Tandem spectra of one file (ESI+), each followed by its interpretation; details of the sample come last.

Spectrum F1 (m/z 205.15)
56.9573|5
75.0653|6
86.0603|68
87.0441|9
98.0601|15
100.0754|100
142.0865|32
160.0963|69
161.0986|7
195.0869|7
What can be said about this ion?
No confident formula. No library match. Retention time: 6.9 min.

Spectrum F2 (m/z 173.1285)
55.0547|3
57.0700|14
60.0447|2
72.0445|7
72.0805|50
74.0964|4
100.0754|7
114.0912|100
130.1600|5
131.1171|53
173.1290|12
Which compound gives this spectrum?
Small ions: 114.0912 C6H12NO+, 100.0754 C5H10NO+, 72.0805 C4H10N+, 72.0445 C3H6NO+, 57.0700 C4H9+. No confident formula. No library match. Retention time: 7.0 min.

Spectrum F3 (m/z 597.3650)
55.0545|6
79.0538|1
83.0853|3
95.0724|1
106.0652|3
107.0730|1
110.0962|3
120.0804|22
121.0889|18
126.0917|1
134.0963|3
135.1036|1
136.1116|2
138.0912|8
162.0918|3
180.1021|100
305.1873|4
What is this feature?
Small ions: 138.0912 C8H12NO+, 120.0804 C8H10N+, 55.0545 C4H7+. Possible markers: 120.0804 (phenylalanine immonium). No confident formula. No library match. Retention time: 7.1 min.

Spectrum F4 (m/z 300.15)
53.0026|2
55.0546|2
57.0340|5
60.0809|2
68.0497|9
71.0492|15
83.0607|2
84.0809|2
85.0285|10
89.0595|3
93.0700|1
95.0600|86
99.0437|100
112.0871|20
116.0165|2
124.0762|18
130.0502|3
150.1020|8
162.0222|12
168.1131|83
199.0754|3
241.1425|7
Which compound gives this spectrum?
Small ions: 168.1131 C8H14N3O+, 112.0871 C5H10N3+, 99.0437 C5H7O2+, 95.0600 C5H7N2+, 85.0285 C4H5O2+, 71.0492 C4H7O+, 68.0497 C4H6N+. No confident formula. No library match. Retention time: 7.7 min.

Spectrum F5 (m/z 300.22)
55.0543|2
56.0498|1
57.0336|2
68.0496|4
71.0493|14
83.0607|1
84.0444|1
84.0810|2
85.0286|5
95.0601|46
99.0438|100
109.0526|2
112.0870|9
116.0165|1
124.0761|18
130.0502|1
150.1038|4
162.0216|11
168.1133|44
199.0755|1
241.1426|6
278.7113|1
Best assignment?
Small ions: 112.0870 C5H10N3+, 99.0438 C5H7O2+, 95.0601 C5H7N2+, 71.0493 C4H7O+. No confident formula. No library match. Retention time: 7.7 min.

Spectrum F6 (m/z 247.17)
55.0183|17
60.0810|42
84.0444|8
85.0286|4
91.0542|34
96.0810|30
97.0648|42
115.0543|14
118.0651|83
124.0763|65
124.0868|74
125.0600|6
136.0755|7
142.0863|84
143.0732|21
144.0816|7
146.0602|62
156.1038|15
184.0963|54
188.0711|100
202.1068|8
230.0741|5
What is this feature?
Possibly a dimer of the ion at 124.0868. Small ions: 125.0600 C7H9O2+, 115.0543 C9H7+, 97.0648 C6H9O+, 96.0810 C6H10N+, 91.0542 C7H7+, 60.0810 C3H10N+, 55.0183 C3H3O+. Possible markers: 91.0542 (benzyl or tropylium). No confident formula. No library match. Retention time: 7.8 min.

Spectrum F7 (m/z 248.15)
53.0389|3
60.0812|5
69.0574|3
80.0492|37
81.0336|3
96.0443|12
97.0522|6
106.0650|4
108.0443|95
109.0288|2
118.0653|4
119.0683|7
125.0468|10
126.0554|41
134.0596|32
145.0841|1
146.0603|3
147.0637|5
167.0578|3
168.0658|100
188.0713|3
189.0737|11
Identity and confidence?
No confident formula. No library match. Retention time: 8.0 min.

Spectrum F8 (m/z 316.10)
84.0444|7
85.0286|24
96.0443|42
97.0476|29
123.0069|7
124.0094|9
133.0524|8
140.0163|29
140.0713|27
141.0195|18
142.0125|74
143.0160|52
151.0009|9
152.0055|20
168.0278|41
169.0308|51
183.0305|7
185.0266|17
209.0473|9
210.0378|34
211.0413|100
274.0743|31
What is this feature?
Small ions: 96.0443 C5H6NO+, 85.0286 C4H5O2+, 84.0444 C4H6NO+. No confident formula. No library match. Retention time: 8.0 min.

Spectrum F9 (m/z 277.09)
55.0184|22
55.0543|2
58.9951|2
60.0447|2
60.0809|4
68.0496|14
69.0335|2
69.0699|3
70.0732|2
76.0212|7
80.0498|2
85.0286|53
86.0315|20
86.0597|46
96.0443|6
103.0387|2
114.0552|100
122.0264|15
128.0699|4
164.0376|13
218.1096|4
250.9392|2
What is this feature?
Small ions: 114.0552 C5H8NO2+, 96.0443 C5H6NO+, 86.0597 C4H8NO+, 85.0286 C4H5O2+, 68.0496 C4H6N+, 55.0184 C3H3O+. Possible markers: 85.0286 (the acylcarnitine marker). No confident formula. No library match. Retention time: 8.2 min.

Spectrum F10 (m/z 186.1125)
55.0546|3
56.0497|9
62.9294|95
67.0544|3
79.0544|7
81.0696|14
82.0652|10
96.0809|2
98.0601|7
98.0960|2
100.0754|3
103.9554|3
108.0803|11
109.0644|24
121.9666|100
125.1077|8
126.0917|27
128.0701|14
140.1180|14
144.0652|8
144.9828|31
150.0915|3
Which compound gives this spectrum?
Small ions: 144.0652 C6H10NO3+, 140.1180 C7H14N3+, 128.0701 C6H10NO2+, 126.0917 C7H12NO+, 125.1077 C7H13N2+, 109.0644 C7H9O+, 108.0803 C7H10N+, 98.0601 C5H8NO+, 82.0652 C5H8N+, 81.0696 C6H9+, 79.0544 C6H7+, 56.0497 C3H6N+. No confident formula. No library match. Retention time: 8.3 min.

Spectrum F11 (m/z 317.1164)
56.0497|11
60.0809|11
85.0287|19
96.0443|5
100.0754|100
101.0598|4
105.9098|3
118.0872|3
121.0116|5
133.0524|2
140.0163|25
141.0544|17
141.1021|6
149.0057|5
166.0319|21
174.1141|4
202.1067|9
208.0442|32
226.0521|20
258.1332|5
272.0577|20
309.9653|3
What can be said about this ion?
Small ions: 141.1021 C7H13N2O+, 141.0544 C7H9O3+, 100.0754 C5H10NO+, 85.0287 C4H5O2+, 60.0809 C3H10N+, 56.0497 C3H6N+. Possible markers: 85.0287 (the acylcarnitine marker). No confident formula. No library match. Retention time: 8.3 min.

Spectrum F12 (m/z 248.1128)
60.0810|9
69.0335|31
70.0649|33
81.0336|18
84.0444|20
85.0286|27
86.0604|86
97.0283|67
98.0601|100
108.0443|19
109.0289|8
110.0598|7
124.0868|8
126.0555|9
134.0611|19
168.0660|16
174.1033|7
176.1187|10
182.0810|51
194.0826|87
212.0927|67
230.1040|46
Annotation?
Small ions: 126.0555 C6H8NO2+, 124.0868 C6H10N3+, 110.0598 C6H8NO+, 98.0601 C5H8NO+, 97.0283 C5H5O2+, 86.0604 C4H8NO+, 85.0286 C4H5O2+, 84.0444 C4H6NO+, 81.0336 C5H5O+, 70.0649 C4H8N+, 69.0335 C4H5O+, 60.0810 C3H10N+. Possible markers: 85.0286 (the acylcarnitine marker), 84.0444 (glutamate or glutamine fragment), 70.0649 (proline immonium). No confident formula. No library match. Retention time: 8.4 min.

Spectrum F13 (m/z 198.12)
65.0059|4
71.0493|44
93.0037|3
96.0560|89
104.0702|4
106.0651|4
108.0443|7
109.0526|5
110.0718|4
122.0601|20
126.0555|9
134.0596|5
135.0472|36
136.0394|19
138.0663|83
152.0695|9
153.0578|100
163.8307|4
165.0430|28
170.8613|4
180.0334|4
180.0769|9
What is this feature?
Small ions: 71.0493 C4H7O+. No confident formula. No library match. Retention time: 8.4 min.

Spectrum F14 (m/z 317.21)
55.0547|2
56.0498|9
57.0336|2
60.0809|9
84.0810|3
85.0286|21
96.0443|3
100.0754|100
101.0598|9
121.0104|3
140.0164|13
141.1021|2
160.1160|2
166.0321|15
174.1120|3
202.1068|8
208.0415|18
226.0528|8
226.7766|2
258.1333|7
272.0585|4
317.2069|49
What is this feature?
Small ions: 101.0598 C5H9O2+, 100.0754 C5H10NO+, 85.0286 C4H5O2+, 60.0809 C3H10N+, 56.0498 C3H6N+. Possible markers: 85.0286 (the acylcarnitine marker). No confident formula. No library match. Retention time: 8.4 min.

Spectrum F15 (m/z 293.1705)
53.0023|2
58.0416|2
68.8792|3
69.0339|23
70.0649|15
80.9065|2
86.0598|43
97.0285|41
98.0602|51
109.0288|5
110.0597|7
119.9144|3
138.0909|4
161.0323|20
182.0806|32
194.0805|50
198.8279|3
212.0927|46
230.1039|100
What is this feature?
Small ions: 98.0602 C5H8NO+, 97.0285 C5H5O2+, 86.0598 C4H8NO+, 70.0649 C4H8N+, 69.0339 C4H5O+. Possible markers: 70.0649 (proline immonium). No confident formula. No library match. Retention time: 8.4 min.

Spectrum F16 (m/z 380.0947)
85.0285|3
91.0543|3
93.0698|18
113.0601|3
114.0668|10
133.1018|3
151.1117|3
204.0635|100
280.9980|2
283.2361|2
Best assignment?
Small ions: 93.0698 C7H9+. No confident formula. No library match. Retention time: 8.6 min.

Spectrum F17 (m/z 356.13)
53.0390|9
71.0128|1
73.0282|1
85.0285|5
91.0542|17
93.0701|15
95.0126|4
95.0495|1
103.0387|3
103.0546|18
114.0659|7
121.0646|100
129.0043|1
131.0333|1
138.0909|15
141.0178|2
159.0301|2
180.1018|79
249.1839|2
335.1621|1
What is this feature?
Small ions: 121.0646 C8H9O+, 114.0659 C4H8N3O+, 103.0546 C8H7+, 93.0701 C7H9+, 91.0542 C7H7+, 85.0285 C4H5O2+, 53.0390 C4H5+. Possible markers: 91.0542 (benzyl or tropylium). No confident formula. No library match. Retention time: 8.7 min.

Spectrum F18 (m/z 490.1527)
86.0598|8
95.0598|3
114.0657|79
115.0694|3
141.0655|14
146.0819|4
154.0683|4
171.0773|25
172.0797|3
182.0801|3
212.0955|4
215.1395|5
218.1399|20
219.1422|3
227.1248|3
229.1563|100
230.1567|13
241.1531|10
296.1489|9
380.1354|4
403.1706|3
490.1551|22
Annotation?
Small ions: 141.0655 C6H9N2O2+, 114.0657 C4H8N3O+, 86.0598 C4H8NO+. No confident formula. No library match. Retention time: 8.7 min.

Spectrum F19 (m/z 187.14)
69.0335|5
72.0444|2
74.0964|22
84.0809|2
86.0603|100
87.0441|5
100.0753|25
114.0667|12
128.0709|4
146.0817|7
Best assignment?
Small ions: 74.0964 C4H12N+. No confident formula. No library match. Retention time: 8.7 min.

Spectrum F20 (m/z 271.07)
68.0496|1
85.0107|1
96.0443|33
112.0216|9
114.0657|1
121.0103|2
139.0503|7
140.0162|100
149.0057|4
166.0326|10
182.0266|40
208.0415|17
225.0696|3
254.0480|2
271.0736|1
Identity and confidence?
Small ions: 139.0503 C6H7N2O2+, 96.0443 C5H6NO+. No confident formula. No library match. Retention time: 9.3 min.

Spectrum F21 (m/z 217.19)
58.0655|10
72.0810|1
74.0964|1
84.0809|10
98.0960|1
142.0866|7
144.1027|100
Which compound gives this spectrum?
Small ions: 84.0809 C5H10N+, 58.0655 C3H8N+. No confident formula. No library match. Retention time: 9.5 min.

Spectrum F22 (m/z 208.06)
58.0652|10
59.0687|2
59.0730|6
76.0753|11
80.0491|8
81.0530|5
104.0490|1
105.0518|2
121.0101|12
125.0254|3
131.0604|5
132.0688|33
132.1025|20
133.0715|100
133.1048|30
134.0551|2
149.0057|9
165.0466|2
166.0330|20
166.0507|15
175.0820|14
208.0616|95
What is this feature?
Small ions: 131.0604 C8H7N2+, 80.0491 C5H6N+, 58.0652 C3H8N+. No confident formula. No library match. Retention time: 9.5 min.

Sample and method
Source: Homo sapiens
Mass spectrometer: Q Exactive
Study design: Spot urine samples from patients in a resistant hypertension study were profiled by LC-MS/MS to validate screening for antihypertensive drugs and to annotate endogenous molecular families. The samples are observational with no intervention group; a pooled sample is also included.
Extract: chloroform/methanol/water (1:3:1)
Material: urine
Clinical group: resistant hypertension patients
Method: pHILIC, Q Exactive, positive mode MS/MS
Smoking: ExSmoker
Dataset: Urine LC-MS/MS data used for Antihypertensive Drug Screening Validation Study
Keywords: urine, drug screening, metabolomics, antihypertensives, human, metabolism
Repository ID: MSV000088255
